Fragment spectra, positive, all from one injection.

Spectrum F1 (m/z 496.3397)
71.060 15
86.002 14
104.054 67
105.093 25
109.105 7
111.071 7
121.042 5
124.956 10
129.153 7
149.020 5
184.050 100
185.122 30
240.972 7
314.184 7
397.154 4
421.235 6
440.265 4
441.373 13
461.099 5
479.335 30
Composition C24H51NO7P+; not identified further. This scan alone may not settle the call. Some main peaks are unassigned, so the spectrum may be mixed. Retention 3350 s.

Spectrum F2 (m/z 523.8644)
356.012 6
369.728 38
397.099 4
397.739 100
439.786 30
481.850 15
Reads as inorganic or metal-containing ion. Retention 3349 s.

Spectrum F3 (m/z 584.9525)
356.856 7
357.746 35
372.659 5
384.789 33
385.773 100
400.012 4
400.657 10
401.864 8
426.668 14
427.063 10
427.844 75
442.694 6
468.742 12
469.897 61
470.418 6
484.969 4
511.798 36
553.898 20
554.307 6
Reads as inorganic or metal-containing ion. Retention 3349 s.

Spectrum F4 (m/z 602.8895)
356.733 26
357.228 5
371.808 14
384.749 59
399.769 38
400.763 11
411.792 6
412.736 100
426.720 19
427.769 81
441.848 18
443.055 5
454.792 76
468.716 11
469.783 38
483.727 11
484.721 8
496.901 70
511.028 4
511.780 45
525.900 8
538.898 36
Reads as inorganic or metal-containing ion. Retention 3352 s.

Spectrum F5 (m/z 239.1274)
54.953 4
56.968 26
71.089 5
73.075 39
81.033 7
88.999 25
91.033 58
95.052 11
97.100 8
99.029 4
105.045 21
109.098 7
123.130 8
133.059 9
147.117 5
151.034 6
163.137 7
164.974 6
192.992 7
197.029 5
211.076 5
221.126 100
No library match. No confident formula. Retention 3353 s.

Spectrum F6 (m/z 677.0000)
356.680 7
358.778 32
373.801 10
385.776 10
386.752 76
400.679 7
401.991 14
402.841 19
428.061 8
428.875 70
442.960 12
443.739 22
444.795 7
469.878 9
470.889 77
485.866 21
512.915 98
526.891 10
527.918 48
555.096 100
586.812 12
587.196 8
Reads as inorganic or metal-containing ion. Retention 3353 s.

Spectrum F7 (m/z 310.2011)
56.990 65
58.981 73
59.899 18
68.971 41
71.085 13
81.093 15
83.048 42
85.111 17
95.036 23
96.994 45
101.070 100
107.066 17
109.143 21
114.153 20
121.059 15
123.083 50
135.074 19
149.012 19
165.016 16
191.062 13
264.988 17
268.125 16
Ion formula probably C17H28NO4+. Some main peaks are unassigned, so the spectrum may be mixed. Retention 3350 s.

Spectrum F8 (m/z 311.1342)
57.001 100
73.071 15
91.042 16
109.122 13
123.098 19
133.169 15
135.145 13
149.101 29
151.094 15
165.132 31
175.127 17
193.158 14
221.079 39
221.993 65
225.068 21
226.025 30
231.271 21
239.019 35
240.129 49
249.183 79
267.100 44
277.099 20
Reads as siloxane background ion. This scan alone may not settle the call. Retention 3351 s.

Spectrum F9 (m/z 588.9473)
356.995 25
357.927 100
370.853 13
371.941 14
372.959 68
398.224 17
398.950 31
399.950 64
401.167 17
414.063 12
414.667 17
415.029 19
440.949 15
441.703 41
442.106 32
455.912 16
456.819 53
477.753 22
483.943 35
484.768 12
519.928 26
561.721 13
Reads as inorganic or metal-containing ion. Retention 3352 s.

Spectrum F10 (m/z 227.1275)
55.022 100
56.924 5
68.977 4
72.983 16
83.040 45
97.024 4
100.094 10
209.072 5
Composition C12H19O4+; not identified further. This scan alone may not settle the call. Some main peaks are unassigned, so the spectrum may be mixed. Retention 3351 s.

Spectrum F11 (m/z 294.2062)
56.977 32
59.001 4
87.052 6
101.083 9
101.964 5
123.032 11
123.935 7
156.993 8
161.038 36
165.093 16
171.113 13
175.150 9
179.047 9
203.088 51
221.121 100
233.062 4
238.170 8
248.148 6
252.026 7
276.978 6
Ion formula probably C17H28NO3+. Some main peaks are unassigned, so the spectrum may be mixed. Retention 3353 s.

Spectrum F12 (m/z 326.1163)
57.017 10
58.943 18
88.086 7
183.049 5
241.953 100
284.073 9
Ion formula probably C14H20N3O4S+. This scan alone may not settle the call. Some main peaks are unassigned, so the spectrum may be mixed. Retention 3353 s.

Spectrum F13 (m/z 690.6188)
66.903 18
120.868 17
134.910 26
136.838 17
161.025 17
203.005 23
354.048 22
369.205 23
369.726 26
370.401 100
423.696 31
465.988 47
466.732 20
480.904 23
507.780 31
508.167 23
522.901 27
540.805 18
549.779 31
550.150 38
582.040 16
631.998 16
Ion formula probably C47H80NO2+. This scan alone may not settle the call. Some main peaks are unassigned, so the spectrum may be mixed. Retention 3351 s.

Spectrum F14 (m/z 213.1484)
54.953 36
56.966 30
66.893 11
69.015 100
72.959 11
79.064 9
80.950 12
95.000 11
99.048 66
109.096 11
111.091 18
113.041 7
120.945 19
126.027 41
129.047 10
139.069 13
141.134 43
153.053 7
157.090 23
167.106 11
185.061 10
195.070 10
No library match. No confident formula. Losses from the precursor: C2H6O to 167.106. Retention 3352 s.

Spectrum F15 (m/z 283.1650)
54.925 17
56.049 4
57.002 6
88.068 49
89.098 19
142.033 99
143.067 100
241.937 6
Ion formula probably C14H23N2O4+. This scan alone may not settle the call. Some main peaks are unassigned, so the spectrum may be mixed. Retention 3351 s.

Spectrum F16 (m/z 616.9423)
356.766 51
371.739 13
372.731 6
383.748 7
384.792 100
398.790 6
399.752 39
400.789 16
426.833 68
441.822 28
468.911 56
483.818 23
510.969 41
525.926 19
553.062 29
Reads as inorganic or metal-containing ion. Retention 3351 s.

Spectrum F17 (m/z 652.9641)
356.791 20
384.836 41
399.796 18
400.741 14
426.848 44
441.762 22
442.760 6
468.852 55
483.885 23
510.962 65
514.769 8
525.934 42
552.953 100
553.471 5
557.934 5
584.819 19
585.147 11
Reads as inorganic or metal-containing ion. Retention 3351 s.

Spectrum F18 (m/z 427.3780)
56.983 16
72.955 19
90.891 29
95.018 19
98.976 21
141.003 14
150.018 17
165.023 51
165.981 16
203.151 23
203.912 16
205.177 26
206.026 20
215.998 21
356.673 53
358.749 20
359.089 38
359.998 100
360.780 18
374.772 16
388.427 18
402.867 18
Composition C26H51O4+; not identified further. This scan alone may not settle the call. Some main peaks are unassigned, so the spectrum may be mixed. Retention 3351 s.

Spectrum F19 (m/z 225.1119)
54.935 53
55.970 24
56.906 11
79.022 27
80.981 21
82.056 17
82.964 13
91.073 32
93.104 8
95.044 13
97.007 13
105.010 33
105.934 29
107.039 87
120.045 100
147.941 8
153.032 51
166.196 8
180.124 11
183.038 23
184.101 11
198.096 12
Composition C12H17O4+; not identified further. This scan alone may not settle the call. Some main peaks are unassigned, so the spectrum may be mixed. Retention 3351 s.

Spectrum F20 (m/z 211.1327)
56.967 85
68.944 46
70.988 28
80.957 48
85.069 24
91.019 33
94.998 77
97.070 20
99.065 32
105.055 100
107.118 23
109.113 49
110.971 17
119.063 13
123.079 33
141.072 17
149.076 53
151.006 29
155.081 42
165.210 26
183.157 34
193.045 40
Ion formula probably C12H19O3+. Retention 3349 s.

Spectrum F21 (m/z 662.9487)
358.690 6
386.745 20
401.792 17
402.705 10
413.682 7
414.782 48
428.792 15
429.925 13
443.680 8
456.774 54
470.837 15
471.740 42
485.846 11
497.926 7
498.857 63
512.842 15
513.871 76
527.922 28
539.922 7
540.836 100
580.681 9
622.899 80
Reads as inorganic or metal-containing ion. Retention 3353 s.

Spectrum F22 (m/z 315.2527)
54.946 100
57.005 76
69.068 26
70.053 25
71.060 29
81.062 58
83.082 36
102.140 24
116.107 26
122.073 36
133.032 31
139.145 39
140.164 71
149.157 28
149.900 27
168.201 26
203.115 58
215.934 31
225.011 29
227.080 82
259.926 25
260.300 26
Ion formula probably C18H35O4+. This scan alone may not settle the call. Some main peaks are unassigned, so the spectrum may be mixed. Retention 3349 s.

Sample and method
Sample origin: Homo sapiens
Instrument: Orbitrap Eclipse
Sample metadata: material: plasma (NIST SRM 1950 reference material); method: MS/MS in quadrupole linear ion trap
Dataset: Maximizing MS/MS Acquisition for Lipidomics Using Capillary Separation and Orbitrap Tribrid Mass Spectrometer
